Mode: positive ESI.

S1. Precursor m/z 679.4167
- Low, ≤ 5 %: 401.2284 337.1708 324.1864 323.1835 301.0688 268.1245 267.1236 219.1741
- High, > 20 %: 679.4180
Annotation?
Main product ions: 267.1236 C14H19O5+, 219.1741 C15H23O+. Tentatively CC(C)(C)c1cc(CCC(=O)OCC(CO)(CO)COC(=O)CCc2cc(C(C)(C)C)c(O)c(C(C)(C)C)c2)cc(C(C)(C)C)c1O (C39H60O8, [M+Na]+). Retention 7.3 min.
Chance of each structure for C39H60O8 [M+Na]+: CC(C)(C)c1cc(CCC(=O)OCC(CO)(CO)COC(=O)CCc2cc(C(C)(C)C)c(O)c(C(C)(C)C)c2)cc(C(C)(C)C)c1O, p=0.59 | not listed, p=0.41

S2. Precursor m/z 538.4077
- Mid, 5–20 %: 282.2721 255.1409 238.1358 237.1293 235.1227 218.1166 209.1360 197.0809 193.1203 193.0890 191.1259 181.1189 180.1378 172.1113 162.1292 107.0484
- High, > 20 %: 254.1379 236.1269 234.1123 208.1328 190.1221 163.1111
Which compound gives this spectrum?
Assigned ions: 254.1379 C13H20NO4+, 236.1269 C13H18NO3+, 190.1221 C12H16NO+. Ion formula probably C31H56NO6+. Retention 8.4 min.

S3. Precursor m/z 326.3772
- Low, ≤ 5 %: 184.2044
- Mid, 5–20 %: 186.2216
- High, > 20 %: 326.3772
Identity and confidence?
[M]+ of C22H48N; a weak lead is Didecyl-dimethylammonium, CCCCCCCCCC[N+](C)(C)CCCCCCCCCC or something close to it. This scan alone may not settle the call. Retention 6.4 min.
Chance of each structure for C22H48N [M]+: Didecyl-dimethylammonium, CCCCCCCCCC[N+](C)(C)CCCCCCCCCC, p=0.63 | not listed, p=0.37

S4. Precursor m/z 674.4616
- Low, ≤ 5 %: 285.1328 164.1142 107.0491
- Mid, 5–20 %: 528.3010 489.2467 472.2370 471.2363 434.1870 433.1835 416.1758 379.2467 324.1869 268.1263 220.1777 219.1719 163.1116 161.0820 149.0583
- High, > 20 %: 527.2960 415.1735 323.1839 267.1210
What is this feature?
Assigned ions: 489.2467 C27H37O8+, 433.1835 C23H29O8+, 379.2467 C22H35O5+, 323.1839 C18H27O5+, 267.1210 C14H19O5+, 219.1719 C15H23O+. Likely CC(C)(C)c1cc(CCC(=O)OCC(CO)(CO)COC(=O)CCc2cc(C(C)(C)C)c(O)c(C(C)(C)C)c2)cc(C(C)(C)C)c1O (C39H60O8, [M+NH4]+). Retention 7.3 min.
Chance of each structure for C39H60O8 [M+NH4]+: CC(C)(C)c1cc(CCC(=O)OCC(CO)(CO)COC(=O)CCc2cc(C(C)(C)C)c(O)c(C(C)(C)C)c2)cc(C(C)(C)C)c1O, p=0.75 | not listed, p=0.25

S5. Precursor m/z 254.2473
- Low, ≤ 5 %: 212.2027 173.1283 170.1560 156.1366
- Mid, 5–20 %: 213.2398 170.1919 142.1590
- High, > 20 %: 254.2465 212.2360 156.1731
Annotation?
Precursor loses C2H2O to 212.2360. Fragment formulas: 212.2360 C14H30N+, 156.1731 C10H22N+, 142.1590 C9H20N+. Ion C16H32NO+, likely [M+H]+ of C16H31NO; structure open. Retention 6.6 min.

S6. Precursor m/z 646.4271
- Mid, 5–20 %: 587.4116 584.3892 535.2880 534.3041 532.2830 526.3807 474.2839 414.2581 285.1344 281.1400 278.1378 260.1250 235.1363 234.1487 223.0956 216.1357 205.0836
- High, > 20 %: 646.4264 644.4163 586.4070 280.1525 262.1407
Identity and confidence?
Precursor loses C2H4O2 to 586.4070. Ion C35H61NNaO8+, likely [M+Na]+ of C35H61NO8; structure open. This scan alone may not settle the call. Retention 8.3 min.

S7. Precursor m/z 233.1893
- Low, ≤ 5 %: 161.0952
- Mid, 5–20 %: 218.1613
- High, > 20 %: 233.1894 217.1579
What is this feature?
Peaks explained: 217.1579 C15H21O+, 161.0952 C11H13O+. Ion C16H25O+, likely [M+H]+ of C16H24O; structure open. Retention 6.4 min.
Chance of each structure for C16H24O [M+H]+: 1-(3,5-ditert-butylphenyl)ethanone, CC(=O)c1cc(C(C)(C)C)cc(C(C)(C)C)c1, p=0.11 | p-Octylacetophenone, CCCCCCCCc1ccc(C(C)=O)cc1, p=0.04 | not listed, p=0.85

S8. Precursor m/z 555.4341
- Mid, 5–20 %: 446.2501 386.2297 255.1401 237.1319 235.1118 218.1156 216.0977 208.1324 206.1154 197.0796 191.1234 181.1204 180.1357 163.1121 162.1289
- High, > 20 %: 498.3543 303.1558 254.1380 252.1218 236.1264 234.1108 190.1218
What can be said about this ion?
Ion C31H59N2O6+, likely [M+NH4]+ of C31H55NO6; structure open. Another ion of the same compound would help confirm this. Retention 8.4 min.

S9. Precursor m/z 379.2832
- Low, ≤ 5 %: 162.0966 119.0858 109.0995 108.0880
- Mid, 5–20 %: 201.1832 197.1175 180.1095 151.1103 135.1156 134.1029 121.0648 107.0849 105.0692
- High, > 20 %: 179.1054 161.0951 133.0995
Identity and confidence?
Fragments: 179.1054 C11H15O2+, 161.0951 C11H13O+, 133.0995 C10H13+, 107.0849 C8H11+. Ion C23H39O4+, likely [M+H]+ of C23H38O4; structure open. Retention 7.8 min.
Chance of each structure for C23H38O4 [M+H]+: CCCCCCCCCCCC(=O)OC1CC(C)(C)C2=CC(=O)OC2(C)C1 (in silico), p=0.19 | not listed, p=0.81

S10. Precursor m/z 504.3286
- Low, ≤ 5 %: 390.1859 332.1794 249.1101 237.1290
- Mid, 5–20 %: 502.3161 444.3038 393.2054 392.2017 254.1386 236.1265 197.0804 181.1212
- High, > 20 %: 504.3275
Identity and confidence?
Precursor loses C2H4O2 to 444.3038. Fragment formulas: 444.3038 C25H43NNaO4+, 392.2017 C19H31NNaO6+, 197.0804 C10H13O4+. Ion C27H47NNaO6+, likely [M+Na]+ of C27H47NO6; structure open. Retention 7.5 min.

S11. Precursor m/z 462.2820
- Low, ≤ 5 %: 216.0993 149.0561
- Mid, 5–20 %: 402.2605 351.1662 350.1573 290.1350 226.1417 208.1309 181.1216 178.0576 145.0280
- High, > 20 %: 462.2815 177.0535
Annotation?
Precursor loses C2H4O2 to 402.2605. Formula candidates: C24H41NNaO6+ (93% of fragment height). Retention 6.7 min.

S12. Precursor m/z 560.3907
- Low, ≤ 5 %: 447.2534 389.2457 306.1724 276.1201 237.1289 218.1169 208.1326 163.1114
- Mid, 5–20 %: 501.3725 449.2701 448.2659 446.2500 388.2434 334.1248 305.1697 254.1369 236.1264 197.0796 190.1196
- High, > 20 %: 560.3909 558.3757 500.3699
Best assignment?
Precursor loses C2H4O2 to 500.3699. Fragments: 448.2659 C23H39NNaO6+, 446.2500 C23H37NNaO6+, 388.2434 C21H35NNaO4+, 197.0796 C10H13O4+. Ion C31H55NNaO6+, likely [M+Na]+ of C31H55NO6; structure open. Retention 8.3 min.

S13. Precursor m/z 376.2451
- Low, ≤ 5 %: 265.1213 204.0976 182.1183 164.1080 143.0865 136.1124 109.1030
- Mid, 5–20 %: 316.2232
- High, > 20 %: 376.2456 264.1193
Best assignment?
Precursor loses C2H4O2 to 316.2232. Fragments: 264.1193 C12H19NNaO4+, 204.0976 C10H15NNaO2+, 182.1183 C10H16NO2+, 136.1124 C9H14N+. Ion C20H35NNaO4+, likely [M+Na]+ of C20H35NO4; structure open. Retention 6.7 min.

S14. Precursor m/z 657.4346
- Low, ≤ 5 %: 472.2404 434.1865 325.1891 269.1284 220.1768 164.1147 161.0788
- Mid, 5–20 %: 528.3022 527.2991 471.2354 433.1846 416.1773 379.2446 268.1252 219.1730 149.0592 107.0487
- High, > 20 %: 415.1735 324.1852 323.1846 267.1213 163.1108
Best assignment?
Peaks explained: 323.1846 C18H27O5+, 267.1213 C14H19O5+. Tentatively CC(C)(C)c1cc(CCC(=O)OCC(CO)(CO)COC(=O)CCc2cc(C(C)(C)C)c(O)c(C(C)(C)C)c2)cc(C(C)(C)C)c1O (C39H60O8, [M+H]+). Retention 7.3 min.
Chance of each structure for C39H60O8 [M+H]+: CC(C)(C)c1cc(CCC(=O)OCC(CO)(CO)COC(=O)CCc2cc(C(C)(C)C)c(O)c(C(C)(C)C)c2)cc(C(C)(C)C)c1O, p=0.65 | CC(C)(C)c1cc(CCC(=O)OCC(C)(COC(=O)CCc2cc(C(C)(C)C)c(O)c(C(C)(C)C)c2)C(O)O)cc(C(C)(C)C)c1O, p=0.07 | not listed, p=0.28

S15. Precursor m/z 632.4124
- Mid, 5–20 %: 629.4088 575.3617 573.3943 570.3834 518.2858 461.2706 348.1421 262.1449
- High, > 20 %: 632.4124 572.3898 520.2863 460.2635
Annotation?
Precursor loses C2H4O2 to 572.3898. Assigned ions: 520.2863 C26H43NNaO8+, 460.2635 C24H39NNaO6+. Ion formula probably C34H59NNaO8+. Retention 7.7 min.

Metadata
Source: Capsicum annuum
Instrument: maXis
Study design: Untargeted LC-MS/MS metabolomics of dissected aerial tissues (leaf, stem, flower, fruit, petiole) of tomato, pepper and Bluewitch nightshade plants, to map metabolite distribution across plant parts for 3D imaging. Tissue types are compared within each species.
Method: maXis QTOF, C18, positive mode
Material: dry fruit
Dataset: 3D Nightshade MaXis
Keywords: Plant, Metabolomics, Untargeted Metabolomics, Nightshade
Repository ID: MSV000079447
